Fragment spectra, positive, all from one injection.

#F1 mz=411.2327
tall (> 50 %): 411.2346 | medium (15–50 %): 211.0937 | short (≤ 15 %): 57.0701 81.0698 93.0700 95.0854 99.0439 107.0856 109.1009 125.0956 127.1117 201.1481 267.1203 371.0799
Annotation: Likely formula C20H36O7 ([M+Na]+, ion C20H36NaO7+). Eluted at 363 s.
Fragment ions: m/z 411.2346 C20H36NaO7+ precursor | m/z 267.1203 C12H20NaO5+ | m/z 211.0937 C9H16NaO4+ | m/z 201.1481 C11H21O3+ | m/z 127.1117 C8H15O+ | m/z 125.0956 C8H13O+ | m/z 109.1009 C8H13+ | m/z 107.0856 C8H11+ | m/z 99.0439 C5H7O2+ | m/z 95.0854 C7H11+ | m/z 93.0700 C7H9+ | m/z 81.0698 C6H9+ | m/z 57.0701 C4H9+

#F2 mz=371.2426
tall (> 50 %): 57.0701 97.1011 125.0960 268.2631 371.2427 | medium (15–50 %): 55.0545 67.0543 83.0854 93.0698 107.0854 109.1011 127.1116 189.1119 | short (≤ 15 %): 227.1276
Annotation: Best ion formula, uncertain: C20H35O6+. Eluted at 363 s.
Fragment ions: m/z 371.2427 C20H35O6+ precursor | m/z 227.1276 C12H19O4+ | m/z 189.1119 C9H17O4+ | m/z 127.1116 C8H15O+ | m/z 125.0960 C8H13O+ | m/z 109.1011 C8H13+ | m/z 107.0854 C8H11+ | m/z 97.1011 C7H13+ | m/z 93.0698 C7H9+ | m/z 83.0854 C6H11+ | m/z 67.0543 C5H7+ | m/z 57.0701 C4H9+ | m/z 55.0545 C4H7+

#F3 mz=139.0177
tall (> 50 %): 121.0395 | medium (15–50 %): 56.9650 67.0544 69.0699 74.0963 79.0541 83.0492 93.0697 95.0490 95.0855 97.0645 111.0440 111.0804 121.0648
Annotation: Unknown. Eluted at 363 s.

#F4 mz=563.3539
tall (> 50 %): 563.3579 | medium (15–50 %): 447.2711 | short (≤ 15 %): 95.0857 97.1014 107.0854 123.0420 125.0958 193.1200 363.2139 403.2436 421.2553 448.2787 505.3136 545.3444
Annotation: Likely formula C30H52O8 ([M+Na]+, ion C30H52NaO8+). Eluted at 362 s.
Fragment ions: m/z 563.3579 C30H52NaO8+ precursor | m/z 545.3444 C30H50NaO7+ (loss of H2O) | m/z 448.2787 C24H41NaO6+• | m/z 447.2711 C24H40NaO6+ | m/z 421.2553 C22H38NaO6+ | m/z 403.2436 C22H36NaO5+ | m/z 363.2139 C19H32NaO5+ | m/z 193.1200 C10H18NaO2+ | m/z 125.0958 C8H13O+ | m/z 123.0420 C5H8NaO2+ | m/z 107.0854 C8H11+ | m/z 97.1014 C7H13+ | m/z 95.0857 C7H11+

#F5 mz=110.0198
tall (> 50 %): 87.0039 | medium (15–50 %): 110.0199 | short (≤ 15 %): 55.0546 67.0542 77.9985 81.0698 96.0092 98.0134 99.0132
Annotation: Unassigned. Eluted at 362 s.

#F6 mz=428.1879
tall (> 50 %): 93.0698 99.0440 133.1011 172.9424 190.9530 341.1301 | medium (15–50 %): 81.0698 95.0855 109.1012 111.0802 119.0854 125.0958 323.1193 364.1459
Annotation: By mass alone: 133.1011 C10H13+, 125.0958 C8H13O+, 119.0854 C9H11+, 111.0802 C7H11O+, 109.1012 C8H13+, 99.0440 C5H7O2+, 95.0855 C7H11+, 93.0698 C7H9+, 81.0698 C6H9+. Eluted at 364 s.

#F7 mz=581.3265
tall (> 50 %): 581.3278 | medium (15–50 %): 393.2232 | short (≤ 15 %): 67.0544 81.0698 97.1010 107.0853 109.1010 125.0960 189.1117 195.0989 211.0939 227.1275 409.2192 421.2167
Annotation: Best ion formula, uncertain: C29H50NaO10+. Another ion of the same compound would help confirm this. Eluted at 364 s.
Fragment ions: m/z 581.3278 C29H50NaO10+ precursor | m/z 409.2192 C20H34NaO7+ | m/z 393.2232 C20H34NaO6+ | m/z 227.1275 C12H19O4+ | m/z 211.0939 C9H16NaO4+ | m/z 195.0989 C9H16NaO3+ | m/z 189.1117 C9H17O4+ | m/z 125.0960 C8H13O+ | m/z 109.1010 C8H13+ | m/z 107.0853 C8H11+ | m/z 97.1010 C7H13+ | m/z 81.0698 C6H9+ | m/z 67.0544 C5H7+

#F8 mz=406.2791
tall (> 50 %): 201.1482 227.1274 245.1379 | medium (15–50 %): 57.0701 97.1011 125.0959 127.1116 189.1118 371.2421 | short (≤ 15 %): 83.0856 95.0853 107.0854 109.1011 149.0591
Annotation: Best ion formula, uncertain: C20H40NO7+. Eluted at 363 s.
Fragment ions: m/z 371.2421 C20H35O6+ (loss of H2O + NH3) | m/z 245.1379 C12H21O5+ | m/z 201.1482 C11H21O3+ | m/z 189.1118 C9H17O4+ | m/z 149.0591 C9H9O2+ | m/z 127.1116 C8H15O+ | m/z 125.0959 C8H13O+ | m/z 109.1011 C8H13+ | m/z 107.0854 C8H11+ | m/z 97.1011 C7H13+ | m/z 95.0853 C7H11+ | m/z 83.0856 C6H11+ | m/z 57.0701 C4H9+

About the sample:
Source given for the study: built environment
Instrument: Q Exactive
Extract: 50% ethanol
Material: metal surface swab
Setting: office building
Method: C18 positive ESI Q Exactive Plus
Surface location: stair_handrail
Study: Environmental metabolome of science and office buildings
Keywords: built environment
Accession: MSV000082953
